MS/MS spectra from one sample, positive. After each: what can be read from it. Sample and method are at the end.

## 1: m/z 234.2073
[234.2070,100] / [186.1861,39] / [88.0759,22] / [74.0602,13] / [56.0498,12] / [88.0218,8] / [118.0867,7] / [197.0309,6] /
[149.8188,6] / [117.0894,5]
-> C12H28NO3+; most likely C12H27NO3 as [M+H]+. No structure assigned. Estimated probability 0.78. It comes off at 4.7 min.
Structure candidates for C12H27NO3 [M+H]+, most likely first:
  N,N-bis(2-hydroxyethyl)octan-1-amine oxide, CCCCCCCC[N+]([O-])(CCO)CCO (52%)
  CCCCC(CC)C[N+]([O-])(CCO)CCO (in silico) (3%)
  other (45%)

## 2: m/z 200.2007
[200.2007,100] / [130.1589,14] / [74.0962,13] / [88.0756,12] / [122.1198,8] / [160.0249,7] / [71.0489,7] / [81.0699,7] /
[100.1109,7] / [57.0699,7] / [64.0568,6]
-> C12H26NO+; most likely C12H25NO as [M+H]+. No structure assigned. Estimated probability 0.89. It comes off at 7.8 min.
Structure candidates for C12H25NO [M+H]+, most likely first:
  4-(dibutylamino)butanal, CCCCN(CCCC)CCCC=O (20%)
  Dodecanamide, CCCCCCCCCCCC(N)=O (9%)
  other (71%)

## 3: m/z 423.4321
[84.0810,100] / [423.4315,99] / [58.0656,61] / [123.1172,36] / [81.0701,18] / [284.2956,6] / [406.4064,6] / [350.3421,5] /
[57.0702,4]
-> [M+H]+ of C27H54N2O; probably N-(2,2,6,6-tetramethylpiperidin-4-yl)octadecanamide, CCCCCCCCCCCCCCCCCC(=O)NC1CC(C)(C)NC(C)(C)C1 or a near isomer. Likely class: Fatty Acyls. Estimated probability 0.78. It comes off at 7.5 min.
Structure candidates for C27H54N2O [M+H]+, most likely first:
  N-(2,2,6,6-tetramethylpiperidin-4-yl)octadecanamide, CCCCCCCCCCCCCCCCCC(=O)NC1CC(C)(C)NC(C)(C)C1 (78%)
  other (22%)

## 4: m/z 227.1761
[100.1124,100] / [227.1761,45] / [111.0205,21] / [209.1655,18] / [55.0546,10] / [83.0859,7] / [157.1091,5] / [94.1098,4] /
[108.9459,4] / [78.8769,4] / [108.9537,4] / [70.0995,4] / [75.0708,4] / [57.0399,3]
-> [M+H]+ of C12H22N2O2; best candidate, uncertain: 1,8-diazacyclotetradecane-2,7-dione, O=C1CCCCC(=O)NCCCCCCN1. A better scan would help confirm this. Estimated probability 0.59. It comes off at 3.5 min.
Structure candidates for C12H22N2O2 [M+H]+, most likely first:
  1,8-diazacyclotetradecane-2,7-dione, O=C1CCCCC(=O)NCCCCCCN1 (59%)
  other (41%)

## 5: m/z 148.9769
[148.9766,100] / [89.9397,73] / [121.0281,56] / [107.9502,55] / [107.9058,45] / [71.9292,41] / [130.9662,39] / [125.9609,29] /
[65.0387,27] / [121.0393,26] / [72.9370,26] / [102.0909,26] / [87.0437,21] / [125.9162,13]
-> Reads as inorganic or metal-containing ion. Estimated probability 0.80. It comes off at 2.8 min.

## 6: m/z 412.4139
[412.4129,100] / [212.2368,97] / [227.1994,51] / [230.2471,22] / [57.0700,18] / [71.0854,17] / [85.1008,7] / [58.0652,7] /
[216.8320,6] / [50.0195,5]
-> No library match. No confident formula. Small ions: 85.1008 C6H13+, 71.0854 C5H11+, 58.0652 C3H8N+, 57.0700 C4H9+. It comes off at 7.7 min.

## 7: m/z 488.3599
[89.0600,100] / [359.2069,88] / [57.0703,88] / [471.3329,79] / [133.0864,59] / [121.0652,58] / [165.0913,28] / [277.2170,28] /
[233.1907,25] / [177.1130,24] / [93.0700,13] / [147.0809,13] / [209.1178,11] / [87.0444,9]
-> [M+NH4]+ of C26H46O7, probably CC(C)(C)CC(C)(C)c1ccc(OCCOCCOCCOCCOCCOCCO)cc1. Estimated probability 0.78. It comes off at 7.6 min.
Structure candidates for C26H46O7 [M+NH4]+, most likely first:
  CC(C)(C)CC(C)(C)c1ccc(OCCOCCOCCOCCOCCOCCO)cc1 (78%)
  other (22%)

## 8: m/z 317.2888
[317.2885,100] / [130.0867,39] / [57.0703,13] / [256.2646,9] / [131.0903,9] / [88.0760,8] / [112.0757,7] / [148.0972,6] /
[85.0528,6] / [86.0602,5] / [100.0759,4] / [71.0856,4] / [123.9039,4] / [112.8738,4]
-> Ion formula probably C18H38NO3+. What was isolated is the M+1 isotope of that ion. Estimated probability 0.63. It comes off at 6.0 min.

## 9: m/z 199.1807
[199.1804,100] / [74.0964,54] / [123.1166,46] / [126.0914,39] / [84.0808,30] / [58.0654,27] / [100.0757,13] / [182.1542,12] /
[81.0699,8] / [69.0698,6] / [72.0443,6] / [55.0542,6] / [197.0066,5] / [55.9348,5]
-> [M+H]+ of C11H22N2O, probably N-(2,2,6,6-tetramethylpiperidin-4-yl)acetamide, CC(=O)NC1CC(C)(C)NC(C)(C)C1. Likely class: Piperidines. Estimated probability 0.74. It comes off at 1.1 min.
Structure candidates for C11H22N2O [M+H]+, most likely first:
  N-(2,2,6,6-tetramethylpiperidin-4-yl)acetamide, CC(=O)NC1CC(C)(C)NC(C)(C)C1 (74%)
  other (26%)

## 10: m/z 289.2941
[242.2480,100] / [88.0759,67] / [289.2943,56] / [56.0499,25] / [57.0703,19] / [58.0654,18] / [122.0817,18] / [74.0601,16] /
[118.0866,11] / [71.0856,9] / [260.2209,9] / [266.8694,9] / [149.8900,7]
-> Ion formula probably C17H38NO2+. What was isolated is the M+1 isotope of that ion. Estimated probability 0.67. It comes off at 6.0 min.

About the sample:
Mass spectrometer: Q Exactive
Sample metadata: run type: blank
Dataset: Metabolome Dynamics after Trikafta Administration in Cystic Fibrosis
